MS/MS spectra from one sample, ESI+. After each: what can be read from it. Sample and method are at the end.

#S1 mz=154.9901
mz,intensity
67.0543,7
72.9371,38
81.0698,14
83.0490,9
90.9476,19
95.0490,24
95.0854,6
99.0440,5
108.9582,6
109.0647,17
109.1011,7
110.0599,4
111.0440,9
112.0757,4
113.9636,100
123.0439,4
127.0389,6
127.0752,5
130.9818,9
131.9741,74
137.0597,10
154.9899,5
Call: Reads as iron adduct ion (FeC4H7N2O+). Retention 0.5 min.

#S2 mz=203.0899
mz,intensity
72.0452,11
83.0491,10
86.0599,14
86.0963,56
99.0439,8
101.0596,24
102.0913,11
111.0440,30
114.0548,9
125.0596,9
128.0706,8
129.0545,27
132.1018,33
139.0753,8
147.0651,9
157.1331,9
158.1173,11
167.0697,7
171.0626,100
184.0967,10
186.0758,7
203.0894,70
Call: Precursor loses CH4O to 171.0626. Low-mass fragments fit 147.0651 C6H11O4+, 129.0545 C6H9O3+, 128.0706 C6H10NO2+, 125.0596 C7H9O2+, 111.0440 C6H7O2+, 101.0596 C5H9O2+, 99.0439 C5H7O2+, 86.0599 C4H8NO+, 83.0491 C5H7O+. Retention 0.5 min.

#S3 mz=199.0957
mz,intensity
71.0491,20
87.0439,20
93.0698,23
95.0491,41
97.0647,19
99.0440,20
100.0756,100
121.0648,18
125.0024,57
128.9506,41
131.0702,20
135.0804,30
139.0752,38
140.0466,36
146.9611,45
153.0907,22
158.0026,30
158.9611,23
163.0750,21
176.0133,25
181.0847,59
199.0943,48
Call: Ion C10H15O4+, likely [M+H]+ of C10H14O4; structure open. Retention 0.5 min.

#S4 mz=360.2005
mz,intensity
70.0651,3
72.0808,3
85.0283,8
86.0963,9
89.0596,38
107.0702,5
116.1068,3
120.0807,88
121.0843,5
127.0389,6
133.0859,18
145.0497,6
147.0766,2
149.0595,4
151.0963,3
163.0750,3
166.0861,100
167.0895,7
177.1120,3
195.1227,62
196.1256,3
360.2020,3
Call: Low-mass fragments fit 145.0497 C6H9O4+, 133.0859 C6H13O3+, 127.0389 C6H7O3+, 120.0807 C8H10N+, 107.0702 C4H11O3+, 89.0596 C4H9O2+, 86.0963 C5H12N+, 85.0283 C4H5O2+. Candidate ion formulas, none certain: C17H30NO7+ (90% of fragment height). Retention 0.5 min.

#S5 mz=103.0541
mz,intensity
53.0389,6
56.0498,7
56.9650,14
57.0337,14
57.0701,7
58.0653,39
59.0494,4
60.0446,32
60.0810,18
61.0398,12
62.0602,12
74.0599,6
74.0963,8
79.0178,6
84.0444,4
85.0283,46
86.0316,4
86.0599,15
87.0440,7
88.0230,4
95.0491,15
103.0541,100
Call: Ion formula probably C8H7+. This spectrum alone may not be enough to confirm it. Retention 0.5 min.

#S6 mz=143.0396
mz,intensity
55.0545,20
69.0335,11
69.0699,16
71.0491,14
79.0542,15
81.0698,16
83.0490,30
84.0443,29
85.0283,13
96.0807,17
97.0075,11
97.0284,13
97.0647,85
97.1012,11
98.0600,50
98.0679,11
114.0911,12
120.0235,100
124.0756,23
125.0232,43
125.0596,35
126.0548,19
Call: Low-mass fragments fit 98.0600 C5H8NO+, 97.0647 C6H9O+, 84.0443 C4H6NO+, 83.0490 C5H7O+, 81.0698 C6H9+, 79.0542 C6H7+, 71.0491 C4H7O+, 69.0699 C5H9+, 69.0335 C4H5O+. Retention 0.6 min.

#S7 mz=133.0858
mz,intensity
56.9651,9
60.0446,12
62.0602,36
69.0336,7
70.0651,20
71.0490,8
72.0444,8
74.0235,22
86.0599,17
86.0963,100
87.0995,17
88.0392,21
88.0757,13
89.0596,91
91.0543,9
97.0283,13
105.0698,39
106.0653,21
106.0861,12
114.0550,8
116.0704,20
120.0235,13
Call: Low-mass fragments fit 89.0596 C4H9O2+, 88.0757 C4H10NO+, 88.0392 C3H6NO2+, 86.0599 C4H8NO+, 74.0235 C2H4NO2+, 72.0444 C3H6NO+, 71.0490 C4H7O+, 70.0651 C4H8N+, 62.0602 C2H8NO+, 60.0446 C2H6NO+. Retention 0.6 min.

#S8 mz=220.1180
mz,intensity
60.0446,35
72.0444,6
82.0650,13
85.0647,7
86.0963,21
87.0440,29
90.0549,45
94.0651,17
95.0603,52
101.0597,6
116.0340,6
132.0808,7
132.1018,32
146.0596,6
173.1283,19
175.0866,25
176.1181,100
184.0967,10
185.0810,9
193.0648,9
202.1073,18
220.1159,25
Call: Ion formula C9H18NO5+; adduct and structure open. Retention 0.6 min.
Annotated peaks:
m/z 60.0446 C2H6NO+
m/z 72.0444 C3H6NO+
m/z 82.0650 C5H8N+
m/z 85.0647 C5H9O+
m/z 86.0963 C5H12N+
m/z 87.0440 C4H7O2+
m/z 90.0549 C3H8NO2+
m/z 94.0651 C6H8N+
m/z 101.0597 C5H9O2+
m/z 116.0340 C4H6NO3+
m/z 132.1018 C6H14NO2+ (C3H4O3 lost)
m/z 184.0967 C9H14NO3+ (2 H2O lost)
m/z 185.0810 C9H13O4+ (H2O + NH3 lost)
m/z 202.1073 C9H16NO4+ (H2O lost)
m/z 220.1159 C9H18NO5+ precursor

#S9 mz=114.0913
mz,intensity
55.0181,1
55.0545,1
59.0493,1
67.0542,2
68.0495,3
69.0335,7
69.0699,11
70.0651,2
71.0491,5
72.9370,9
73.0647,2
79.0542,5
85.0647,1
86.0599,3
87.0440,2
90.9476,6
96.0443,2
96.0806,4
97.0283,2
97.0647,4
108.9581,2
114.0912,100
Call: Ion C6H12NO+, likely [M+H]+ of C6H11NO; structure open. Retention 0.6 min.
Candidates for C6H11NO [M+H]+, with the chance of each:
Caprolactam, OC1=NCCCCC1 0.26
3-iminohexan-2-one, CCCC(=N)C(C)=O 0.05
not listed 0.69
Annotated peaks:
m/z 55.0181 C3H3O+ (C3H9N lost)
m/z 55.0545 C4H7+ (C2H5NO lost)
m/z 59.0493 C3H7O+ (C3H5N lost)
m/z 67.0542 C5H7+ (CH5NO lost)
m/z 68.0495 C4H6N+ (C2H6O lost)
m/z 69.0335 C4H5O+ (C2H7N lost)
m/z 69.0699 C5H9+ (CH3NO lost)
m/z 70.0651 C4H8N+ (C2H4O lost)
m/z 71.0491 C4H7O+ (C2H5N lost)
m/z 73.0647 C4H9O+ (C2H3N lost)
m/z 79.0542 C6H7+ (H2O + NH3 lost)
m/z 85.0647 C5H9O+ (CH3N lost)
m/z 86.0599 C4H8NO+ (C2H4 lost)
m/z 96.0806 C6H10N+ (H2O lost)
m/z 97.0647 C6H9O+ (NH3 lost)
m/z 114.0912 C6H12NO+ precursor

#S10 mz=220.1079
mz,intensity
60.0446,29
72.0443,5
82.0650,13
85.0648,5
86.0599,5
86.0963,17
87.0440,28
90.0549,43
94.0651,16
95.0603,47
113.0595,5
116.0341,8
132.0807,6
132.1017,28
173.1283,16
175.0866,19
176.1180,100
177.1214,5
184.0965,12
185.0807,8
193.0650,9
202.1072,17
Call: Ion C11H14N3O2+, likely [M+H]+ of C11H13N3O2; structure open. Retention 0.6 min.
Annotated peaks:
m/z 60.0446 C2H6NO+
m/z 72.0443 C3H6NO+
m/z 82.0650 C5H8N+
m/z 85.0648 C5H9O+
m/z 86.0599 C4H8NO+
m/z 87.0440 C4H7O2+
m/z 90.0549 C3H8NO2+
m/z 94.0651 C6H8N+
m/z 95.0603 C5H7N2+
m/z 113.0595 C6H9O2+
m/z 132.0807 C9H10N+ (C2H4N2O2 lost)
m/z 175.0866 C10H11N2O+ (CH3NO lost)
m/z 176.1180 C10H14N3+ (CO2 lost)

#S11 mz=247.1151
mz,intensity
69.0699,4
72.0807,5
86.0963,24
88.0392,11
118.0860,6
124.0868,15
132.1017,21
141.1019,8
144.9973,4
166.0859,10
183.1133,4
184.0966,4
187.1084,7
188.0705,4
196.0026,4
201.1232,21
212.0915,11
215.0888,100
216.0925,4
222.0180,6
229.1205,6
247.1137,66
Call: Precursor loses CH4O to 215.0888. Low-mass fragments fit 141.1019 C7H13N2O+, 124.0868 C6H10N3+, 118.0860 C5H12NO2+, 88.0392 C3H6NO2+, 86.0963 C5H12N+, 72.0807 C4H10N+. Retention 0.6 min.

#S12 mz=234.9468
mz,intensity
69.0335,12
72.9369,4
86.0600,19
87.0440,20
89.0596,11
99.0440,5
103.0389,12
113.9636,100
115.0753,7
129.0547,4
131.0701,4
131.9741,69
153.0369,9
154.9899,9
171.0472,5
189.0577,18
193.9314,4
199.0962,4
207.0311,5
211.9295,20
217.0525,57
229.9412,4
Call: Reads as iron adduct ion (FeC4H7N2O4S+). Retention 0.6 min.

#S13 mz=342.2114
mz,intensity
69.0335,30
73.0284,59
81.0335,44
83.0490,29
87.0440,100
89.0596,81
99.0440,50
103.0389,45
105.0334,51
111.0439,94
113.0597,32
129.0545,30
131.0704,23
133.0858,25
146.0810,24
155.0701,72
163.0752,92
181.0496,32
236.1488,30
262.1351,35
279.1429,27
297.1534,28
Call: Ion formula probably C14H32NO8+. This scan alone may not settle the call. Retention 0.6 min.
Annotated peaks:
m/z 69.0335 C4H5O+
m/z 73.0284 C3H5O2+
m/z 81.0335 C5H5O+
m/z 83.0490 C5H7O+
m/z 87.0440 C4H7O2+
m/z 89.0596 C4H9O2+
m/z 99.0440 C5H7O2+
m/z 103.0389 C4H7O3+
m/z 105.0334 C7H5O+
m/z 111.0439 C6H7O2+
m/z 113.0597 C6H9O2+
m/z 129.0545 C6H9O3+
m/z 131.0704 C6H11O3+
m/z 133.0858 C6H13O3+
m/z 155.0701 C8H11O3+
m/z 163.0752 C10H11O2+
m/z 181.0496 C9H9O4+
m/z 236.1488 C10H22NO5+
m/z 279.1429 C12H23O7+ (C2H9NO lost)
m/z 297.1534 C12H25O8+ (C2H7N lost)

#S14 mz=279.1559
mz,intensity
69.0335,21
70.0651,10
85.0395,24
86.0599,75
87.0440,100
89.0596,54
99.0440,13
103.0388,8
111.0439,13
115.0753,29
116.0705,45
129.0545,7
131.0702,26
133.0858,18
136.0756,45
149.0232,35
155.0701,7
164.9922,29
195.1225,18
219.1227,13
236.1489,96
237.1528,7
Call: Low-mass fragments fit 155.0701 C8H11O3+, 133.0858 C6H13O3+, 131.0702 C6H11O3+, 129.0545 C6H9O3+, 116.0705 C5H10NO2+, 115.0753 C6H11O2+, 111.0439 C6H7O2+, 103.0388 C4H7O3+, 99.0440 C5H7O2+, 89.0596 C4H9O2+, 87.0440 C4H7O2+, 86.0599 C4H8NO+, 85.0395 C3H5N2O+, 70.0651 C4H8N+, 69.0335 C4H5O+. Retention 0.7 min.

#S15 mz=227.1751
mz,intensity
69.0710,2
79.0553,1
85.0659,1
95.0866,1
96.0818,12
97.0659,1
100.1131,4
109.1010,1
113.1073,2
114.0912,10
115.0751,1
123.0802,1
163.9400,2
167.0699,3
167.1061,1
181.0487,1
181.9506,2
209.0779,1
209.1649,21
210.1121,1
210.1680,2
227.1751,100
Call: Ion formula C12H23N2O2+; adduct and structure open. This scan alone may not settle the call. Retention 0.7 min.
Annotated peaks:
m/z 109.1010 C8H13+
m/z 113.1073 C6H13N2+
m/z 114.0912 C6H12NO+
m/z 115.0751 C6H11O2+
m/z 123.0802 C8H11O+
m/z 167.1061 C10H15O2+ (C2H8N2 lost)
m/z 209.1649 C12H21N2O+ (H2O lost)
m/z 227.1751 C12H23N2O2+ precursor

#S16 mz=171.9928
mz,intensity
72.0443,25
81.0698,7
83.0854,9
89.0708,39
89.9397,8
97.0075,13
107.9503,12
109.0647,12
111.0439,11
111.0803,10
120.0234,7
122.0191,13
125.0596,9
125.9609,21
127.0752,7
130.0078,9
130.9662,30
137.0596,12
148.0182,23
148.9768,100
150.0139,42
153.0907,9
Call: Reads as inorganic or metal-containing ion. This scan alone may not settle the call. Retention 0.7 min.

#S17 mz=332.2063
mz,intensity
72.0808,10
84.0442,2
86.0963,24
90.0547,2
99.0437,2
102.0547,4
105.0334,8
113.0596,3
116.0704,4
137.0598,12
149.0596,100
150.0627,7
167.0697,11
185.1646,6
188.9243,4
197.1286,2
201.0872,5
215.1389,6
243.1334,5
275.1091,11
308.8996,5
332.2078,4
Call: Ion formula probably C16H30NO6+. This scan alone may not settle the call. Retention 0.7 min.
Annotated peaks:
m/z 105.0334 C7H5O+
m/z 137.0598 C8H9O2+
m/z 149.0596 C9H9O2+
m/z 167.0697 C9H11O3+
m/z 332.2078 C16H30NO6+ precursor

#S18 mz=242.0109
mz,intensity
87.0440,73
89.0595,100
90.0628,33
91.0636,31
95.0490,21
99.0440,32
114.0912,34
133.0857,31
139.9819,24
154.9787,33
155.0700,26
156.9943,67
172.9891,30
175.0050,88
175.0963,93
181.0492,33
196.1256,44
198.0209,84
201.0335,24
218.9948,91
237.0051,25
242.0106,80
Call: Reads as iron adduct ion (FeC8H12NO4+). Retention 0.7 min.

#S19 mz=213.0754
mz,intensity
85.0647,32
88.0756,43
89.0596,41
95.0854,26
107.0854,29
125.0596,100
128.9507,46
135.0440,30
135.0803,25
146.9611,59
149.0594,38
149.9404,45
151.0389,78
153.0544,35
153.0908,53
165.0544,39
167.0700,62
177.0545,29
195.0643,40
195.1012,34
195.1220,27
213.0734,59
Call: Precursor loses H2O to 195.0643, CH2O2 to 167.0700, C2H4O2 to 153.0544, CH2O2 + H2O to 149.0594. Low-mass fragments fit 153.0544 C8H9O3+, 135.0803 C9H11O+, 125.0596 C7H9O2+, 107.0854 C8H11+, 95.0854 C7H11+, 89.0596 C4H9O2+, 85.0647 C5H9O+. Retention 0.7 min.

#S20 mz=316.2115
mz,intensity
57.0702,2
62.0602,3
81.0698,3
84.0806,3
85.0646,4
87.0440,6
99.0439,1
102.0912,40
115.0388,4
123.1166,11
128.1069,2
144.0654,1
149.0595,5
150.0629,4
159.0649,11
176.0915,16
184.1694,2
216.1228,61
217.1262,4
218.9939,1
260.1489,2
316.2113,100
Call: Tentatively COC(=O)CCC(=O)OCCN1C(C)(C)CC(O)CC1(C)C (C16H29NO5, [M+H]+). Retention 0.7 min.
Candidates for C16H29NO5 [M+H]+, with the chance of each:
COC(=O)CCC(=O)OCCN1C(C)(C)CC(O)CC1(C)C 0.63
C=C(CC(=O)OC)OOCCN1C(C)(C)CC(O)CC1(C)C 0.06
COC(=O)CCC(=O)OCCN1C(C)(C)CCC(O)C1(C)C 0.03
not listed 0.28
Annotated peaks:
m/z 62.0602 C2H8NO+
m/z 81.0698 C6H9+
m/z 84.0806 C5H10N+
m/z 85.0646 C5H9O+
m/z 87.0440 C4H7O2+
m/z 102.0912 C5H12NO+
m/z 115.0388 C5H7O3+
m/z 123.1166 C9H15+
m/z 149.0595 C9H9O2+
m/z 159.0649 C7H11O4+
m/z 176.0915 C7H14NO4+
m/z 216.1228 C10H18NO4+
m/z 316.2113 C16H30NO5+ precursor

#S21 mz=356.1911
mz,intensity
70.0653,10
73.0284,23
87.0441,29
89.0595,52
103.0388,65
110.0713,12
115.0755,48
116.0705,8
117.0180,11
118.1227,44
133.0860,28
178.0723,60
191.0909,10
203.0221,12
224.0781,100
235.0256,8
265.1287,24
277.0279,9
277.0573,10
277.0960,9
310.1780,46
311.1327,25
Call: Ion formula probably C14H30NO9+. This scan alone may not settle the call. Retention 0.7 min.
Annotated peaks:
m/z 73.0284 C3H5O2+
m/z 87.0441 C4H7O2+
m/z 89.0595 C4H9O2+
m/z 103.0388 C4H7O3+
m/z 115.0755 C6H11O2+
m/z 117.0180 C4H5O4+
m/z 133.0860 C6H13O3+
m/z 191.0909 C8H15O5+
m/z 265.1287 C11H21O7+ (C3H9NO2 lost)
m/z 311.1327 C12H23O9+ (C2H7N lost)

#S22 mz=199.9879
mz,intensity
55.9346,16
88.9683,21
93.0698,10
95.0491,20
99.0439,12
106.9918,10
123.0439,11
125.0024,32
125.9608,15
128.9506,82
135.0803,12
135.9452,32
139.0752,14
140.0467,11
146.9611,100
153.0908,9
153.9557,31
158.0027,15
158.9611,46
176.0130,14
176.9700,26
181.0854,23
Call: Reads as iron adduct ion (FeC5H8N2O3+). Retention 0.7 min.

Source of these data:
Source given for the study: built environment
Acquired on: Q Exactive
Setting: research building
Material: linoleum surface swab
Method: C18 positive ESI Q Exactive Plus
Surface location: floor_by_exit
Extract: 50% ethanol
Project: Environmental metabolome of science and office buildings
Tags: built environment
